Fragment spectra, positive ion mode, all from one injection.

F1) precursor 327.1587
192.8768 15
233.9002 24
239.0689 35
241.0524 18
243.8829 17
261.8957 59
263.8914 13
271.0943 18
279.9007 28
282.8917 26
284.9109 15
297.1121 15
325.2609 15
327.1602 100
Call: Ion formula probably C20H23O4+. This scan alone may not settle the call. Much of the strong signal is not assigned to this ion. RT = 723 s

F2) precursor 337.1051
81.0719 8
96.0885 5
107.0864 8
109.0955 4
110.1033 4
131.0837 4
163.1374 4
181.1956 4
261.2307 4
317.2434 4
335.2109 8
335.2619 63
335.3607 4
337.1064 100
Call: Ion formula probably C18H18NaO5+. This scan alone may not settle the call. RT = 725 s

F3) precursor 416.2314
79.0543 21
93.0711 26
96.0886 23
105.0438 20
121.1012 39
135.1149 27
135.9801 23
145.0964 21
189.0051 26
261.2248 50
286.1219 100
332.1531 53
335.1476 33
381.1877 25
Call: By mass alone: 121.1012 C9H13+, 79.0543 C6H7+. RT = 726 s

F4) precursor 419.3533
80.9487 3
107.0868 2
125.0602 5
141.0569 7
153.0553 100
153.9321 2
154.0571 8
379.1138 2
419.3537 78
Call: Ion formula probably C27H47O3+. This scan alone may not settle the call. RT = 740 s

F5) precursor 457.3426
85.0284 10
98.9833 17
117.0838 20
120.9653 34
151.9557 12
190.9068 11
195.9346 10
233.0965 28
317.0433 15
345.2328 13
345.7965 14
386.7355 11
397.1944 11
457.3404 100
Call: Ion formula probably C24H51NaO4P+. RT = 742 s

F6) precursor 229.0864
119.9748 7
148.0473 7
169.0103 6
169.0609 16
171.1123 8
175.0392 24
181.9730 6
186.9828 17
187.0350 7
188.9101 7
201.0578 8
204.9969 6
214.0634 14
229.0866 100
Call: The ion is C14H13O3+. RT = 746 s

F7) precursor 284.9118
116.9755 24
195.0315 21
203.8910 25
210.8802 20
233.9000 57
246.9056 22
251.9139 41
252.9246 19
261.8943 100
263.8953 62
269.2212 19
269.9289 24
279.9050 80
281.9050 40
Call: Reads as inorganic or metal-containing ion. RT = 748 s

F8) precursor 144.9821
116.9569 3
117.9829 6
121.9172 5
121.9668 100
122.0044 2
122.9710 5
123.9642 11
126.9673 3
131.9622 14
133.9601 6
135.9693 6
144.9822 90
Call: Reads as inorganic or metal-containing ion. RT = 752 s

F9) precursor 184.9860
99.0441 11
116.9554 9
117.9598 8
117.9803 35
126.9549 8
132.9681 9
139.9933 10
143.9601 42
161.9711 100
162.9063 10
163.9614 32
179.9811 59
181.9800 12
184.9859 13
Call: Reads as inorganic or metal-containing ion. RT = 752 s

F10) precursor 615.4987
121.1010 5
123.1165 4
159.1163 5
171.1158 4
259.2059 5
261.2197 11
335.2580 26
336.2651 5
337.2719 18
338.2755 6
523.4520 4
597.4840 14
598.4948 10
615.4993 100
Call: C39H67O5+; most likely C39H66O5 as [M+H]+. No structure assigned. RT = 753 s

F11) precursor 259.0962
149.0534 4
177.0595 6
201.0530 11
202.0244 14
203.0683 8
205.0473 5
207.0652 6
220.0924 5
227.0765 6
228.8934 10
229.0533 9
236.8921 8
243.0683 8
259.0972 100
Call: The ion is C15H15O4+. This scan alone may not settle the call. RT = 755 s

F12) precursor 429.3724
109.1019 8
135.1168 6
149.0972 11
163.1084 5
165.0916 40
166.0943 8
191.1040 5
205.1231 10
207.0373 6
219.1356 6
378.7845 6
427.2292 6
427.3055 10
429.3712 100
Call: Ion formula probably C29H49O2+. RT = 756 s

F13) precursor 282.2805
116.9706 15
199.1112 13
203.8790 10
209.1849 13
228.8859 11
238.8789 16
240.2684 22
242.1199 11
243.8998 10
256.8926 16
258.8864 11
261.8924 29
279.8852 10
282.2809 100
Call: Ion formula probably C18H36NO+. This scan alone may not settle the call. Much of the strong signal is not assigned to this ion. RT = 756 s

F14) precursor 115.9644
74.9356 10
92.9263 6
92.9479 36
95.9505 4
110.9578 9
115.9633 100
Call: Reads as inorganic or metal-containing ion. RT = 760 s

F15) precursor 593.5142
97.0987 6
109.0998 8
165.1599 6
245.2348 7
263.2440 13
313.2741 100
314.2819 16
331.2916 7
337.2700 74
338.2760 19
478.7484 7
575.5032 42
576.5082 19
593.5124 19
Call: Mass differences fit H2O to 575.5032. C37H69O5+; most likely C37H68O5 as [M+H]+. No structure assigned. Class: Glycerolipids. This scan alone may not settle the call. RT = 760 s

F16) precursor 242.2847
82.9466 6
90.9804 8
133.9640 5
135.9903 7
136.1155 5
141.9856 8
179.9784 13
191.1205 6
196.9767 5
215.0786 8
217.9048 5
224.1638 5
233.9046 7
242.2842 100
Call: Ion formula probably C16H36N+. RT = 761 s

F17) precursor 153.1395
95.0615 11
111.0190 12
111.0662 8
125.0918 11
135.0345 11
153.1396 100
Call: Ion formula probably C9H17N2+. This scan alone may not settle the call. RT = 763 s

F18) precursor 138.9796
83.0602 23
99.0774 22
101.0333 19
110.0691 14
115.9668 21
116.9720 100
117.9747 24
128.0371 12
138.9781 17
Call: Reads as inorganic or metal-containing ion. This scan alone may not settle the call. RT = 763 s

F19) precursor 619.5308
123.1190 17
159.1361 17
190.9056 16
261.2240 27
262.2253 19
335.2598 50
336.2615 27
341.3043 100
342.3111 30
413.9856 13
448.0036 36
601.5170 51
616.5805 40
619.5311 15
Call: The ion is C39H71O5+. RT = 774 s

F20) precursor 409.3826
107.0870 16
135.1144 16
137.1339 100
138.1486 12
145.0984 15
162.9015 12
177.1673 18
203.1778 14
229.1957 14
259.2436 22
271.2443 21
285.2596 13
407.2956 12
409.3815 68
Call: The ion is C30H49+. This scan alone may not settle the call. RT = 777 s

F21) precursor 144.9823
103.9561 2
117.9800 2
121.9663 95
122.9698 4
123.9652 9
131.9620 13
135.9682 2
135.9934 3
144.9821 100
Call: Reads as inorganic or metal-containing ion. RT = 783 s

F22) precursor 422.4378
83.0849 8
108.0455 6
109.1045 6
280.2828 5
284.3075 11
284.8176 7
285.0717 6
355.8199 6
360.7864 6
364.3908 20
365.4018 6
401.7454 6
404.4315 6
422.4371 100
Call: Ion formula probably C28H56NO+. This scan alone may not settle the call. RT = 784 s

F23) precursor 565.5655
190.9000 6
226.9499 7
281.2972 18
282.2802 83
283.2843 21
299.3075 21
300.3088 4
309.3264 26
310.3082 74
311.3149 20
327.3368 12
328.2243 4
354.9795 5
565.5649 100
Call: The ion is C36H73N2O2+. This scan alone may not settle the call. RT = 786 s

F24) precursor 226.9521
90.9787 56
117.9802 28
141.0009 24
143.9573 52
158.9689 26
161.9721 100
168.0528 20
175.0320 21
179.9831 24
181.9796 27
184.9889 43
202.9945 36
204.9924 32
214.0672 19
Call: Reads as inorganic or metal-containing ion. RT = 788 s

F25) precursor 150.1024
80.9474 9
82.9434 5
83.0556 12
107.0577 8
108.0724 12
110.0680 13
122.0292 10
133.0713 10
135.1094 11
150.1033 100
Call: Ion formula probably C8H12N3+. This scan alone may not settle the call. RT = 790 s

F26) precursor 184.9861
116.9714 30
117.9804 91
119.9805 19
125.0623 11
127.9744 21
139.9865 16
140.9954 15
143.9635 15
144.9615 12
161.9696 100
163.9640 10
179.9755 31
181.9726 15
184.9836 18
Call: Reads as inorganic or metal-containing ion. RT = 790 s

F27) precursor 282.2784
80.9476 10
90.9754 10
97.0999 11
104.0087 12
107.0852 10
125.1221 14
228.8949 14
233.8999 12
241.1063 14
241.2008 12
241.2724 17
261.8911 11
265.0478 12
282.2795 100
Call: Ion formula probably C18H36NO+. This scan alone may not settle the call. RT = 792 s

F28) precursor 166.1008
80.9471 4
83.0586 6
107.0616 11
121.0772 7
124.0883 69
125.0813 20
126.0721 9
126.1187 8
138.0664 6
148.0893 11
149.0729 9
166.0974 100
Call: Mass differences fit H2O to 148.0893. RT = 797 s

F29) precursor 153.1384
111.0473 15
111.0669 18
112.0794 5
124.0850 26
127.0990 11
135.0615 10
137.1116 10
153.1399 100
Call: Ion formula probably C9H17N2+. This scan alone may not settle the call. RT = 798 s

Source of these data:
Organism or sample type: Citrus sinensis
Mass spectrometer: maXis 4G
Preparation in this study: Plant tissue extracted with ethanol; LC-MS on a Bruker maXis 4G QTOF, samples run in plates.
Strain: Valencia
Genotype: rootstock: Swingle
Material: Leaf
Health: Sick
Hlb disease rating: 4
Data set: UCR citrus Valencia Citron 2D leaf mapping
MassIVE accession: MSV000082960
